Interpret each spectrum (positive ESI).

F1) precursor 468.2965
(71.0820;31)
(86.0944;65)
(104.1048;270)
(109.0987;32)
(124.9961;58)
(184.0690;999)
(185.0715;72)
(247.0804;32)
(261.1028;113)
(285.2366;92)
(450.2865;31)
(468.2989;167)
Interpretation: Small ions: 104.1048 C5H14NO+, 86.0944 C5H12N+. Possible markers: 104.1048 (choline). Eluted at 5.9 min.

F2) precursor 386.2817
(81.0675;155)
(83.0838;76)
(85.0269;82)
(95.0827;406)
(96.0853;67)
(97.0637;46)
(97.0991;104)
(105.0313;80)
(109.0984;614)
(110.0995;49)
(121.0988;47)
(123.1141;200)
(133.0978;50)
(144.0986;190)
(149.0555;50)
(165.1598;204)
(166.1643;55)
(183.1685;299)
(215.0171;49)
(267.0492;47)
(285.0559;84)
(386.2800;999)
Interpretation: Small ions: 97.0991 C7H13+, 83.0838 C6H11+. Eluted at 5.5 min.

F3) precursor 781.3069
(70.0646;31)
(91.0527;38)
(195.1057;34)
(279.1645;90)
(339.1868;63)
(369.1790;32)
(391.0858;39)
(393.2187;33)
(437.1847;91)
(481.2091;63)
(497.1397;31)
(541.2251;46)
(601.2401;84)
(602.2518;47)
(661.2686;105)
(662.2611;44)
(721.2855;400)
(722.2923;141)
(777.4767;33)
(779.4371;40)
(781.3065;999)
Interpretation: Neutral losses: C2H4O2 to 721.2855, C6H12O6 to 601.2401. Small ions: 70.0646 C4H8N+. Eluted at 5.8 min.

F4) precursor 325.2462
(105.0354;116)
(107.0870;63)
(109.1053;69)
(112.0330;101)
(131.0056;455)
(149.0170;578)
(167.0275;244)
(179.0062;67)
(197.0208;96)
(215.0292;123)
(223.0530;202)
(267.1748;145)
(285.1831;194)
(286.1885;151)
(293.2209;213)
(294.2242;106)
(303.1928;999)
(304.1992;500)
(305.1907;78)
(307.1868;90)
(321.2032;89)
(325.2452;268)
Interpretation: Neutral losses: CH4O to 293.2209. Small ions: 107.0870 C8H11+. Eluted at 7.2 min.

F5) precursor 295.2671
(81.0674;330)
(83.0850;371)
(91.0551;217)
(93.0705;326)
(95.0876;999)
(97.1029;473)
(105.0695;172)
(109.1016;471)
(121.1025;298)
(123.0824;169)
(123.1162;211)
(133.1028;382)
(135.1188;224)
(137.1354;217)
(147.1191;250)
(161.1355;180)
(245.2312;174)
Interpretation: Ion formula C19H35O2+; adduct and structure open. A better scan would help confirm this. Some main peaks are unassigned, so the spectrum may be mixed. Eluted at 9.1 min.

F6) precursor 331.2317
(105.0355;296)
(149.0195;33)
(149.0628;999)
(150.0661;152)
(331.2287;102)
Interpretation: Candidate ion formulas, none certain: C18H35O3S+ (score 0.10, explains 81%). Eluted at 7.7 min.

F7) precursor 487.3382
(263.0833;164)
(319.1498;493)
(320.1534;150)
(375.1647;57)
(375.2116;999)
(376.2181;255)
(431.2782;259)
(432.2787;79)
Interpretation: Tentative composition C30H48O3P+. A better scan would help confirm this. Eluted at 9.5 min.

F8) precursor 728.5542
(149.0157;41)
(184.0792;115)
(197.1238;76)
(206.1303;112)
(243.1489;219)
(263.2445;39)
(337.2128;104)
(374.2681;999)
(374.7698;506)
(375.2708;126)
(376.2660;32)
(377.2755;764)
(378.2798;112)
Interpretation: Tentative composition C37H78NO12+. This ion alone may not settle the call. Eluted at 7.6 min.
Assigned peaks: 184.0792 C5H14NO6+ | 337.2128 C23H29O2+ | 374.2681 C23H36NO3+

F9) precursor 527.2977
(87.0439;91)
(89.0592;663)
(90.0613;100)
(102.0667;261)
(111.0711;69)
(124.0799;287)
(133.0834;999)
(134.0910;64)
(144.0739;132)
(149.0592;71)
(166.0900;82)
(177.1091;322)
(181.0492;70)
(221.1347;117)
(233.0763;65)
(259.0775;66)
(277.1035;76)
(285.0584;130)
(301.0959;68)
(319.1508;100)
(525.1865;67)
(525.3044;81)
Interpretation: Tentative composition C27H39N6O5+. This ion alone may not settle the call. Eluted at 4.0 min.
Assigned peaks: 87.0439 C4H7O2+ | 102.0667 C3H8N3O+ | 134.0910 C4H12N3O2+ | 149.0592 C9H9O2+ | 221.1347 C6H17N6O3+ | 233.0763 C9H9N6O2+ | 285.0584 C13H9N4O4+

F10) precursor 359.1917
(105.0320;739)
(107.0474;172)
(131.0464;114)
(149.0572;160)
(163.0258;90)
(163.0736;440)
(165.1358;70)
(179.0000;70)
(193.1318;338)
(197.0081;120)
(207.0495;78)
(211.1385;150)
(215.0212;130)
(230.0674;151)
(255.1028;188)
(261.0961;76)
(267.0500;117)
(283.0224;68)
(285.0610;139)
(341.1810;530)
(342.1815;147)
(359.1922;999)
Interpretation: Neutral losses: H2O to 341.1810. Candidate ion formulas, none certain: C15H27N4O6+ (score 0.13, explains 74%). Eluted at 3.7 min.

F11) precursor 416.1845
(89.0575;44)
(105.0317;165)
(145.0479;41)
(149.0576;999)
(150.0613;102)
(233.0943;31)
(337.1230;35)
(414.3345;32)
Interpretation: Candidate ion formulas, none certain: C18H30N3O6S+ (score 0.08, explains 90%). Eluted at 4.5 min.

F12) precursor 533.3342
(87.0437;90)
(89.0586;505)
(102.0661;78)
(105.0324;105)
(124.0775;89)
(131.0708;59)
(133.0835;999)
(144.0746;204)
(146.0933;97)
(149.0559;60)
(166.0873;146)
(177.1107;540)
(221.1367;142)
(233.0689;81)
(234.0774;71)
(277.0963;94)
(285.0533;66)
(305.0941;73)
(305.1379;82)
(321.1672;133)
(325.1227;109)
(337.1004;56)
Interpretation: Small ions: 144.0746 C5H10N3O2+, 89.0586 C4H9O2+, 87.0437 C4H7O2+. Possible markers: 89.0586 (polyethylene glycol unit). Eluted at 4.0 min.

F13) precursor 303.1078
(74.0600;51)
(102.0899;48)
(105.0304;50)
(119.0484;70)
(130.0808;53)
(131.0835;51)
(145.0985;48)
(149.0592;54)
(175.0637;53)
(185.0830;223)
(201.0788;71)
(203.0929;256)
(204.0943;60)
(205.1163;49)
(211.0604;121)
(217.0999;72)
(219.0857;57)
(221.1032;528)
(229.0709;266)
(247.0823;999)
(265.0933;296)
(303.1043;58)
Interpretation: Likely metal adduct ion. Eluted at 4.2 min.

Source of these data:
Organism: Homo sapiens
Mass spectrometer: maXis
Preparation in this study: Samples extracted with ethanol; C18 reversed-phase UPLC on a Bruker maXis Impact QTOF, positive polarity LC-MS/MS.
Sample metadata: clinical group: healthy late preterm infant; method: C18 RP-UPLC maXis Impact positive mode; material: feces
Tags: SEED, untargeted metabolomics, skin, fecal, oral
